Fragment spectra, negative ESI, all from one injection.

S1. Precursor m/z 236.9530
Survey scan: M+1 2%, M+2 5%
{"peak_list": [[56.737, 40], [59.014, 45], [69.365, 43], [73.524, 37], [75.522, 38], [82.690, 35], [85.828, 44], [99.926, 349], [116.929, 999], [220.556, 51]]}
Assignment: Likely inorganic or metal-containing ion. This scan alone may not settle the call. It comes off at 684 s. Collision energy 77.

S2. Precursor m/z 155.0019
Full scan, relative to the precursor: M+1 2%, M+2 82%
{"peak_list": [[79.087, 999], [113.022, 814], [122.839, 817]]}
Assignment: Best ion formula, uncertain: C3H7O5S-. This scan alone may not settle the call. Some main peaks are unassigned, so the spectrum may be mixed. It comes off at 686 s. Collision energy 77.

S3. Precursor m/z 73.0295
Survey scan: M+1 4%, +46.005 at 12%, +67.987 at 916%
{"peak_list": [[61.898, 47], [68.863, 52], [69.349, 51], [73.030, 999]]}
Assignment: The ion is C3H5O2-. This scan alone may not settle the call. It comes off at 686 s. Collision energy 77.

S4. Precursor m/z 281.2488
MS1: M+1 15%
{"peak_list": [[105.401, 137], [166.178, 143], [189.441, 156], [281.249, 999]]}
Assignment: The ion is C18H33O2-. This scan alone may not settle the call. It comes off at 684 s. Collision energy 77.

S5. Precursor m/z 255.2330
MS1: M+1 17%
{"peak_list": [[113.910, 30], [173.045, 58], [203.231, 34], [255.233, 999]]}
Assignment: Best ion formula, uncertain: C16H31O2-. It comes off at 687 s. Collision energy 77.

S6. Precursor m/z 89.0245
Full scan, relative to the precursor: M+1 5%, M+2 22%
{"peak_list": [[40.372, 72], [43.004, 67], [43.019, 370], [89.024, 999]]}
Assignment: The ion is C3H5O3-. It comes off at 684 s. Collision energy 77.
Peak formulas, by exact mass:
  43.019 C2H3O- loss of CH2O2
  89.024 C3H5O3- precursor

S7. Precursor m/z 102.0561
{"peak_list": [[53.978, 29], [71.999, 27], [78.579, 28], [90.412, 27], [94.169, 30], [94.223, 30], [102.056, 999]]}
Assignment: The ion is C4H8NO2-. This scan alone may not settle the call. It comes off at 688 s. Collision energy 77.

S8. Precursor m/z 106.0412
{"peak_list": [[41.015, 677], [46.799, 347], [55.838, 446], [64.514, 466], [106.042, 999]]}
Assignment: The ion is C5H4N3-. This scan alone may not settle the call. The spectrum may be mixed. It comes off at 685 s. Collision energy 77.

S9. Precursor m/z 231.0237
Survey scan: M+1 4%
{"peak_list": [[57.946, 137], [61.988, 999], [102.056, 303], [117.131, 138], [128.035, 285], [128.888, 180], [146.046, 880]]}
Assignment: No annotation. It comes off at 684 s. Collision energy 77.

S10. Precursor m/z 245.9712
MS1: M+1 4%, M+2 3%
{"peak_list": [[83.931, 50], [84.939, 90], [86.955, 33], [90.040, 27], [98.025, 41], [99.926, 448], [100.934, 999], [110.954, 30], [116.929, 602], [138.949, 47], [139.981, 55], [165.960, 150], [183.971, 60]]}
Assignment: Likely inorganic or metal-containing ion. It comes off at 689 s. Collision energy 77.

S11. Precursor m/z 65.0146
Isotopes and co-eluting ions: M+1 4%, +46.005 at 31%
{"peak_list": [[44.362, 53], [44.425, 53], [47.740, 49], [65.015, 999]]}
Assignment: The ion is C3HN2-. This scan alone may not settle the call. It comes off at 684 s. Collision energy 77.

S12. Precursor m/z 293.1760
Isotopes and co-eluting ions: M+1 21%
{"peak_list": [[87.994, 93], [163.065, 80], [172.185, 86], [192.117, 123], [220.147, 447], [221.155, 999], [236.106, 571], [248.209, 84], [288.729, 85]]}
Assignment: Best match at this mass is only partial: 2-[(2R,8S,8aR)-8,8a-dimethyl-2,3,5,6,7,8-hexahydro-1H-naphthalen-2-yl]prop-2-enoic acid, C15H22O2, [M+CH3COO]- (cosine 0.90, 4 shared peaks). Ranked ion formulas (unconfirmed): C17H25O4- (65% of fragment height). It comes off at 684 s. Collision energy 77.

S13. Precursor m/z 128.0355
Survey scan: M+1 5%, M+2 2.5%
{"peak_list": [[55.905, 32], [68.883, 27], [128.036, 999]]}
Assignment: Best ion formula, uncertain: C5H6NO3-. This scan alone may not settle the call. It comes off at 686 s. Collision energy 77.

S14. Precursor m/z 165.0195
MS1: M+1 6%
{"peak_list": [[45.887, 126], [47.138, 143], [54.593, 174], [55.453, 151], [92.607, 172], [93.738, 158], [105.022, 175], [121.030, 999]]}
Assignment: C8H5O4-; most likely C8H6O4 as [M-H]-. No structure assigned. Some main peaks are unassigned, so the spectrum may be mixed. It comes off at 686 s. Collision energy 77.

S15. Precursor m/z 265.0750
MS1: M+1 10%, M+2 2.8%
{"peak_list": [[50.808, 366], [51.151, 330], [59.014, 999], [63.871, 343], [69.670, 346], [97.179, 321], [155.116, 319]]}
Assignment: Best ion formula, uncertain: C10H17O6S-. This scan alone may not settle the call. Some main peaks are unassigned, so the spectrum may be mixed. It comes off at 684 s. Collision energy 77.

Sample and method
Sample origin: Escherichia coli
MS platform: Thermo Orbitrap Exploris 240
Preparation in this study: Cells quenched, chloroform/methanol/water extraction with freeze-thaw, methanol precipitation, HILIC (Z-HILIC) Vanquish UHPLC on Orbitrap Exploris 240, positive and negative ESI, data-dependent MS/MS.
Sample metadata: treatment: untreated growth control; material: bacterial cell pellet; time: 4 h; strain: clinical isolate
Dataset: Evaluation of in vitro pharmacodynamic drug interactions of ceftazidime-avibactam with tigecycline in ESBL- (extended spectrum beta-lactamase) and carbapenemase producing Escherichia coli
